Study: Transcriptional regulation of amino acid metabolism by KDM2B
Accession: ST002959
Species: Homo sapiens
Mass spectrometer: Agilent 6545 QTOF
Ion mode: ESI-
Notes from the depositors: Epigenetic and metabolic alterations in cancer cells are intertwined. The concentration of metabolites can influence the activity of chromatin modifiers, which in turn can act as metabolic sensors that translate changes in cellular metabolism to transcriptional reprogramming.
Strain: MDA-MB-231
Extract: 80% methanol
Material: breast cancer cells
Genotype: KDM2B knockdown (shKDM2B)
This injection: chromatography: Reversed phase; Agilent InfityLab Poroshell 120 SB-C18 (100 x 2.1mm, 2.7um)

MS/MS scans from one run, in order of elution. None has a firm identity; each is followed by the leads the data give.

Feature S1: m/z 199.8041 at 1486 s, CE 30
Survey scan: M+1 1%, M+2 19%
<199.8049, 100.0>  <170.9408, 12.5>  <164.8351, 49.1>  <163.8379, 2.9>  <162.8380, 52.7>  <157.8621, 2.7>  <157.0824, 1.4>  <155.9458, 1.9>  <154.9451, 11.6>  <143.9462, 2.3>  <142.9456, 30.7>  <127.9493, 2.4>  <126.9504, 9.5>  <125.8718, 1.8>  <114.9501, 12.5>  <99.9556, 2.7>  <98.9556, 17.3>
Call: Reads as inorganic or metal-containing ion. (p = 0.80)

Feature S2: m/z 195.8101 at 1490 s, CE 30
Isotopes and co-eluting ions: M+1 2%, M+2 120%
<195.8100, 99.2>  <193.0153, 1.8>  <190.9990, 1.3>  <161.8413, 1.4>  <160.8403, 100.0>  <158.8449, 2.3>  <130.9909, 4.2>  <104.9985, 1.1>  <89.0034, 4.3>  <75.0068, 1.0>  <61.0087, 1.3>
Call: Reads as inorganic or metal-containing ion. (p = 0.80)

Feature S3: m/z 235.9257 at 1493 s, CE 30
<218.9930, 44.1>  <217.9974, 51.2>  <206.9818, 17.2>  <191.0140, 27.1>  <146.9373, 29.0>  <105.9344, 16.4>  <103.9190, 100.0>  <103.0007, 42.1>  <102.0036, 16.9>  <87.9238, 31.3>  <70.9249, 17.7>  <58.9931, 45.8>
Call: Likely iron adduct ion: FeC4H4O8-. (p = 0.72)

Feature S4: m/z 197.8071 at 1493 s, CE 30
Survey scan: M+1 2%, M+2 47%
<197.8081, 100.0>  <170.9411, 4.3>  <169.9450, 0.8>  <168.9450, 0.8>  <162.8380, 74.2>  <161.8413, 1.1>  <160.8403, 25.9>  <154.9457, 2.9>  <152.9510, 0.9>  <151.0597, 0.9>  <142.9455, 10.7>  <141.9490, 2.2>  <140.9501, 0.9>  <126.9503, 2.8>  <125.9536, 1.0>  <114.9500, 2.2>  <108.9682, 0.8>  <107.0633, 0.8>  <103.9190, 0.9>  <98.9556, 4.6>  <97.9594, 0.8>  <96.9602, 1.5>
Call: Reads as inorganic or metal-containing ion. (p = 0.80)

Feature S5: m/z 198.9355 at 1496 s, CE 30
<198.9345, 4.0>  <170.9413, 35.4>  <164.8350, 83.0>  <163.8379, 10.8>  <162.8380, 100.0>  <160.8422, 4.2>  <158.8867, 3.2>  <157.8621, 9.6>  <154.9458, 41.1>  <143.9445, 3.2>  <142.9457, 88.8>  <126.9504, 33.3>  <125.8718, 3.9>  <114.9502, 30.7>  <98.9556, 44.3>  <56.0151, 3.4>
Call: Reads as inorganic or metal-containing ion. (p = 0.80)

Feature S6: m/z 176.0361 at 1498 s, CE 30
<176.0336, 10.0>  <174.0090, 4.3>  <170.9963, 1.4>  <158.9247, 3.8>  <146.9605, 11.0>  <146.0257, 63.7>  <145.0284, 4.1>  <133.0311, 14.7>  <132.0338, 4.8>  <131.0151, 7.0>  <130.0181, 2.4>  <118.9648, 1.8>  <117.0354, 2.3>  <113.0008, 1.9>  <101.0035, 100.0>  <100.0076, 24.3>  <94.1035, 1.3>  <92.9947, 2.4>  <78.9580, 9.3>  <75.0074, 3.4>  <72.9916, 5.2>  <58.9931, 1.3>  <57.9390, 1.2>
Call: Neutral losses: CH2O to 146.0257, C2H5NO2 to 101.0035.

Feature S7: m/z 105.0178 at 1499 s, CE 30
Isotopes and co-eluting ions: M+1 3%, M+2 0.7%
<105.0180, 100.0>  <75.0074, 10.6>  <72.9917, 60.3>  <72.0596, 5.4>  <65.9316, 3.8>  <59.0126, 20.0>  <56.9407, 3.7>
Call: Neutral losses: CH2O to 75.0074, CH4O to 72.9917, CH2O2 to 59.0126.

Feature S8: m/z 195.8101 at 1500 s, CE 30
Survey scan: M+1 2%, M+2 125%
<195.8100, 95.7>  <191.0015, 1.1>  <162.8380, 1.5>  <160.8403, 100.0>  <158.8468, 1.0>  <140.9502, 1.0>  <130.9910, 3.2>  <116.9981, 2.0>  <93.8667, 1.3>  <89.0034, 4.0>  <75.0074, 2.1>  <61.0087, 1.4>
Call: Reads as inorganic or metal-containing ion. (p = 0.80)

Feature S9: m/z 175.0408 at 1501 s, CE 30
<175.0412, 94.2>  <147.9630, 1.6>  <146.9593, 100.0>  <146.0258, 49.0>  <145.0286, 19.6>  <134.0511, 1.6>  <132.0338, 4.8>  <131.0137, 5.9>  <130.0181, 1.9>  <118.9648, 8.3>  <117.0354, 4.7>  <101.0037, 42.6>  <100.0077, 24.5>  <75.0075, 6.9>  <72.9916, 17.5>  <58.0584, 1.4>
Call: Neutral losses: CH2O to 145.0286, C2H5NO2 to 100.0077.

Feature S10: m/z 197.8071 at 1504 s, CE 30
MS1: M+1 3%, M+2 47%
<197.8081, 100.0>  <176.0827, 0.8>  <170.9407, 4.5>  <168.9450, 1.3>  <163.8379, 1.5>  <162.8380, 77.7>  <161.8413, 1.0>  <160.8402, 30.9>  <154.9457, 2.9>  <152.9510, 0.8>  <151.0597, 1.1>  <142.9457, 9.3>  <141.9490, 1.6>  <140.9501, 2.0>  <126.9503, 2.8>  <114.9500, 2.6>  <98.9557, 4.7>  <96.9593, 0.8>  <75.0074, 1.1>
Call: Reads as inorganic or metal-containing ion. (p = 0.80)

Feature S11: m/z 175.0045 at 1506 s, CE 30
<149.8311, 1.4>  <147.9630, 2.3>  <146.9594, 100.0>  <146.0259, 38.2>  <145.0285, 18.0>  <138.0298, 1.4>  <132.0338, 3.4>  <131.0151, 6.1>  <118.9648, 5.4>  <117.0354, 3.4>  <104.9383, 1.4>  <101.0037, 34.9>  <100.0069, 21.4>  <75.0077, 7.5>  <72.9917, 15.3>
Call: Neutral losses: C2H2O3 to 101.0037.

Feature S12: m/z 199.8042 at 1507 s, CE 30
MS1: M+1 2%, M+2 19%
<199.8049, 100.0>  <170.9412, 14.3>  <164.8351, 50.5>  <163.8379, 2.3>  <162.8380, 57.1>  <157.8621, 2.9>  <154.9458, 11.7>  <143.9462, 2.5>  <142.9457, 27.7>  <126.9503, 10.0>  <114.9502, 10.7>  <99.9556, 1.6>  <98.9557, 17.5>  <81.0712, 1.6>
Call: Reads as inorganic or metal-containing ion. (p = 0.80)

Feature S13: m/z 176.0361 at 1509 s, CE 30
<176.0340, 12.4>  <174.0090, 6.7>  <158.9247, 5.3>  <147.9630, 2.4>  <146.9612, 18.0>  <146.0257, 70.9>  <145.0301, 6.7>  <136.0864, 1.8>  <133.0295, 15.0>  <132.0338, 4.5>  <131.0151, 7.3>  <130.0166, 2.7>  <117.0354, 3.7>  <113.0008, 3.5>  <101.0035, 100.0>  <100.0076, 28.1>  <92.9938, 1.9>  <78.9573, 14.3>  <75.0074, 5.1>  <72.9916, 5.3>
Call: Neutral losses: CH2O to 146.0257, HNCO to 133.0295, C2H5NO2 to 101.0035.

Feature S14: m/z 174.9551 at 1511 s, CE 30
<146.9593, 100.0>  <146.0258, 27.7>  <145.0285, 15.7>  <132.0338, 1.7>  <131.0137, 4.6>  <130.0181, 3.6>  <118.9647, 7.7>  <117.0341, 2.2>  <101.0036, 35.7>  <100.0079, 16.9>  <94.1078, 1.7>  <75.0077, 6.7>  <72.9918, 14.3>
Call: Neutral losses: CO to 146.9593.

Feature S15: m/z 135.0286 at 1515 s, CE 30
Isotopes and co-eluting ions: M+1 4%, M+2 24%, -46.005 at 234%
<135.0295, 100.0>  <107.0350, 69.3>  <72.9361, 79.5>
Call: Ion formula probably C4H7O5-.
